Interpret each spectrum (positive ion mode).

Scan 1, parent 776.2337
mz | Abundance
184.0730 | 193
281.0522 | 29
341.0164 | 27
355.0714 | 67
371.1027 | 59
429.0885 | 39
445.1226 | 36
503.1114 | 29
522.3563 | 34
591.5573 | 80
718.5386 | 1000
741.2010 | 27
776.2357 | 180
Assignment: Reads as siloxane background ion. A better scan would help confirm this. RT 333 s.

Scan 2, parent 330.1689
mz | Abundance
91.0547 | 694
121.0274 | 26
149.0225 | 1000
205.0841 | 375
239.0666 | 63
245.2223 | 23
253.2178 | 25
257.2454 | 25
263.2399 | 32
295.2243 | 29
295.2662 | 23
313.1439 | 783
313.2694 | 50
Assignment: Ranked ion formulas (unconfirmed): C19H24NO4+ (50% of fragment height). The first would be C19H20O4 as [M+NH4]+. If C19H24NO4+: fragment formulas: 313.1439 C19H21O4+, 149.0225 C8H5O3+, 91.0547 C7H7+. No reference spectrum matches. RT 218 s.

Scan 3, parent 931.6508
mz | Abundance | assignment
294.3143 | 20 | 
312.3230 | 51 | 
379.2794 | 31 | 
448.3162 | 82 | C23H47NO5P+
466.3289 | 814 | 
510.2638 | 31 | 
541.3520 | 29 | 
575.1432 | 28 | 
575.2862 | 43 | C23H49N2O10P2+
768.4427 | 22 | 
809.1561 | 17 | 
851.5482 | 19 | 
869.4394 | 17 | 
869.5027 | 23 | 
871.4585 | 35 | 
871.4870 | 66 | 
871.5241 | 19 | 
913.6119 | 18 | 
922.5597 | 18 | 
931.6492 | 1000 | C46H97N2O12P2+ (precursor)
Assignment: A weak lead: LPE O-18:1, C23H48NO6P, [2M+H]+. This ion alone may not settle the call. RT 174 s.

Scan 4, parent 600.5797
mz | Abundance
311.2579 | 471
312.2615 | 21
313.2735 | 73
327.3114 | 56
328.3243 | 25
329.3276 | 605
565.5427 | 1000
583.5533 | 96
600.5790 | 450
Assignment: Mass differences fit H2O + NH3 to 565.5427. No formula scored well. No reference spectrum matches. RT 446 s.

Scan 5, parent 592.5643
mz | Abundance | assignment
203.1770 | 33 | 
233.1915 | 24 | 
262.2529 | 370 | C18H32N+
264.2682 | 188 | C18H34N+
269.2294 | 35 | 
282.2816 | 26 | 
287.2381 | 65 | C20H31O+
311.2566 | 70 | C19H35O3+
312.3236 | 28 | 
322.1588 | 26 | 
339.2926 | 74 | 
361.2693 | 33 | 
361.2861 | 27 | 
524.5273 | 38 | 
544.5475 | 48 | C37H70NO+ (CH4O2 lost)
556.5477 | 93 | C38H70NO+ (2 H2O lost)
557.4879 | 122 | 
574.5577 | 1000 | C38H72NO2+ (H2O lost)
575.4990 | 420 | 
592.5568 | 452 | 
Assignment: A weak lead: Cer 38:2;O2, C38H73NO3, [M+H]+. RT 450 s.

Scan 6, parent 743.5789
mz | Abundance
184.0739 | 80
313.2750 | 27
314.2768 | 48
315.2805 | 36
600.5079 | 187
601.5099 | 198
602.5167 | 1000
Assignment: A weak lead: PC O-34:3, C42H80NO7P, [M+H]+. What was isolated is the M+1 isotope of that ion. RT 381 s.

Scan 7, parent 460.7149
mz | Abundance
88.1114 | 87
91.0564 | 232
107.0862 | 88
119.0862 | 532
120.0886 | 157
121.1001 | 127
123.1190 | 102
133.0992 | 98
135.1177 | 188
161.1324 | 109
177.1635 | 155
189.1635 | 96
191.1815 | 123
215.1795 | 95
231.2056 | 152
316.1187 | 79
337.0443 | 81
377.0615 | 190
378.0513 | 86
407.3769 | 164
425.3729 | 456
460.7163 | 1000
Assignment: Fragments with one fitting formula: 161.1324 C12H17+, 135.1177 C10H15+, 119.0862 C9H11+, 107.0862 C8H11+, 88.1114 C5H14N+. No formula scored well. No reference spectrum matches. RT 241 s.

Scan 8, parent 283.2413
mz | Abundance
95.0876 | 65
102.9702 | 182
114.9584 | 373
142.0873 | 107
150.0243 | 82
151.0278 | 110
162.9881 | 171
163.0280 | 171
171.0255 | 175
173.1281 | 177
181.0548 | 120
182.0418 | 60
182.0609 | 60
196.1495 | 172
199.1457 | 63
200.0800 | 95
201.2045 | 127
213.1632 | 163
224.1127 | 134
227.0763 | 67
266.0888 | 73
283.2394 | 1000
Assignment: No formula scored well. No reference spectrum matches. RT 279 s.

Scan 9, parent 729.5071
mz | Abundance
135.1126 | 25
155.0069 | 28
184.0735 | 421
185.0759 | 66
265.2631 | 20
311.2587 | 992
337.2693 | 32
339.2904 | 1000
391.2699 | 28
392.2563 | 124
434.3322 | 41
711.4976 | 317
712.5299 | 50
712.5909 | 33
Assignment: Mass differences fit H2O to 711.4976. Ranked ion formulas (unconfirmed): C42H69N2O8+ (81% of fragment height). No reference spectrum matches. RT 308 s.

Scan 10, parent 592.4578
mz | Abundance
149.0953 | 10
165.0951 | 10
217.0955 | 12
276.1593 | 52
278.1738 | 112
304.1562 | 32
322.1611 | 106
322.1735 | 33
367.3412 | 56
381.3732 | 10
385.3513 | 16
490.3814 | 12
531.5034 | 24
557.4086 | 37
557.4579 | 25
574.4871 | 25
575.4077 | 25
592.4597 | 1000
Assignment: Ranked ion formulas (unconfirmed): C32H66NO6S+ (79% of fragment height). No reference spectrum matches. RT 323 s.

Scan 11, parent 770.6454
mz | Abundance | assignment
184.0714 | 27 | 
250.2527 | 85 | C17H32N+
264.2665 | 157 | 
282.2810 | 33 | 
572.5800 | 124 | 
590.5861 | 388 | C39H76NO2+
608.5864 | 44 | 
608.6143 | 29 | 
629.5460 | 77 | 
629.5753 | 27 | 
752.6392 | 1000 | C45H86NO7+ (H2O lost)
770.6481 | 581 | C45H88NO8+ (precursor)
Assignment: Likely the lipid HexCer 39:1;O2 (C45H87NO8, [M+H]+). RT 456 s.

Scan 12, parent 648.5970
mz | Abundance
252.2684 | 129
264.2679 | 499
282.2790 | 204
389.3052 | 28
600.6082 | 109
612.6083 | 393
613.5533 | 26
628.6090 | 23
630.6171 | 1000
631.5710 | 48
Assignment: Best ion formula, uncertain: C41H78NO4+. Much of the strong signal is not assigned to this ion. RT 504 s.

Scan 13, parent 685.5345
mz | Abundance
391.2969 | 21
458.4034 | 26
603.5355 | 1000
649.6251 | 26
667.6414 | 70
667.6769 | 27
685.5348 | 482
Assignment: Reads as inorganic or metal-containing ion. RT 507 s.

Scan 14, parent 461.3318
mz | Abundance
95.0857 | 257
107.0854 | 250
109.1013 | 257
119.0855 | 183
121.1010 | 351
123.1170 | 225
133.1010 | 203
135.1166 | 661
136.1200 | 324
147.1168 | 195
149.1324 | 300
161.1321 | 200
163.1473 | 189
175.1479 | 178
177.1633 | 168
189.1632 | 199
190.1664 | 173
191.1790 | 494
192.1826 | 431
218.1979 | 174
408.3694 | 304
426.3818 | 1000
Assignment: Fragments with one fitting formula: 163.1473 C12H19+, 161.1321 C12H17+, 149.1324 C11H17+, 147.1168 C11H15+, 135.1166 C10H15+, 133.1010 C10H13+, 123.1170 C9H15+, 121.1010 C9H13+, 119.0855 C9H11+, 109.1013 C8H13+, 107.0854 C8H11+, 95.0857 C7H11+. No formula scored well. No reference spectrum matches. RT 279 s.

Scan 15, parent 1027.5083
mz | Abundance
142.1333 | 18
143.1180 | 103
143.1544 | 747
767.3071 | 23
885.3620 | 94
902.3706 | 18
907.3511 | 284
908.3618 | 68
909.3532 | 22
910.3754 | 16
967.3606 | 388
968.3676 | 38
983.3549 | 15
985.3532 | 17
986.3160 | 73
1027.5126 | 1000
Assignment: Fragments with one fitting formula: 143.1544 C8H19N2+, 143.1180 C7H15N2O+. No formula scored well. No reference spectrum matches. RT 245 s.

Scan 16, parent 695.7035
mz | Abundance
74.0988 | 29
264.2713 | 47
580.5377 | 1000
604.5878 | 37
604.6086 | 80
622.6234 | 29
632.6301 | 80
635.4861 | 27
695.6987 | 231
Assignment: Reads as inorganic or metal-containing ion. RT 507 s.

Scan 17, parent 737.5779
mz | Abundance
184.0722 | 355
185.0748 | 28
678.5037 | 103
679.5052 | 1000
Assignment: Mass differences fit C3H9N to 678.5037. Ranked ion formulas (unconfirmed): C39H82N2O8P+ (86% of fragment height). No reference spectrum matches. RT 303 s.

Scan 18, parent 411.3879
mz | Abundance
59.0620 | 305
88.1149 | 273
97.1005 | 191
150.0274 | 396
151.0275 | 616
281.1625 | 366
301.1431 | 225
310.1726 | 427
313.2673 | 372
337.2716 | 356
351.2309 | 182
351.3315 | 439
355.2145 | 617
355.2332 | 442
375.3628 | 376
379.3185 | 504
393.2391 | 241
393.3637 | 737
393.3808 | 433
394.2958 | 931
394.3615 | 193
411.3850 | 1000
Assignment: Mass differences fit NH3 to 394.3615. Fragments with one fitting formula: 97.1005 C7H13+. No formula scored well. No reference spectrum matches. RT 223 s.

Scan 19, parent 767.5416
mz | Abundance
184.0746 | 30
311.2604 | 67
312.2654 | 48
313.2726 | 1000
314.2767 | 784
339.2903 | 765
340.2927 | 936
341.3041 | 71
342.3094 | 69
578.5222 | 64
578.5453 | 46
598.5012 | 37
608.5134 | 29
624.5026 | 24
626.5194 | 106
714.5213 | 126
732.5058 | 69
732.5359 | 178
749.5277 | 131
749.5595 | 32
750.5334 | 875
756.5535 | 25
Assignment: Mass differences fit H2O to 749.5277, C2H8NO4P to 626.5194. No formula scored well. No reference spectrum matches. RT 339 s.

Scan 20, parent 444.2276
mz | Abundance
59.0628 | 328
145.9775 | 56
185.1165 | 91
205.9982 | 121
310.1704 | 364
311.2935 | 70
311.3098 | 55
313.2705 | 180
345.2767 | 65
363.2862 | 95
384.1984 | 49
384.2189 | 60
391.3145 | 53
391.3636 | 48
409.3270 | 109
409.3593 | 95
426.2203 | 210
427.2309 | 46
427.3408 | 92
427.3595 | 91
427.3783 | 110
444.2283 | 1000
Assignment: No formula scored well. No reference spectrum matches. RT 158 s.

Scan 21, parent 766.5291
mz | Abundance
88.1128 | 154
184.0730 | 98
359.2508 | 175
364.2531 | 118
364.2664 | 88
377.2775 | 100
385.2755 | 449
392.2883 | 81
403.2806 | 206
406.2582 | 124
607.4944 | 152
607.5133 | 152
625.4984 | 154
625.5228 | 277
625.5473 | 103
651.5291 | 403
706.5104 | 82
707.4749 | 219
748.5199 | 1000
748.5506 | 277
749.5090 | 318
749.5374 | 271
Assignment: Mass differences fit H2O to 748.5199. Fragments with one fitting formula: 88.1128 C5H14N+. No formula scored well. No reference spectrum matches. RT 293 s.

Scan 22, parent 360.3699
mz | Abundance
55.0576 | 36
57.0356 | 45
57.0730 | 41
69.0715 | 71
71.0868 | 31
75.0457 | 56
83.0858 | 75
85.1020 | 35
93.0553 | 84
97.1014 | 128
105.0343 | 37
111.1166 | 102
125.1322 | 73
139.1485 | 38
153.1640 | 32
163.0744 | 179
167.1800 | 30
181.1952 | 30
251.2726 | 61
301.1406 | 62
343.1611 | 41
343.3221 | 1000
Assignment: Fragments with one fitting formula: 125.1322 C9H17+, 111.1166 C8H15+, 97.1014 C7H13+, 93.0553 C3H9O3+, 83.0858 C6H11+. No formula scored well. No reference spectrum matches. RT 208 s.

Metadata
Species: Mus musculus
Method: QTOF positive mode
Genotype: wild type
Treatment: adipocyte conditioned medium, palmitate + oleate
Material: macrophages
Data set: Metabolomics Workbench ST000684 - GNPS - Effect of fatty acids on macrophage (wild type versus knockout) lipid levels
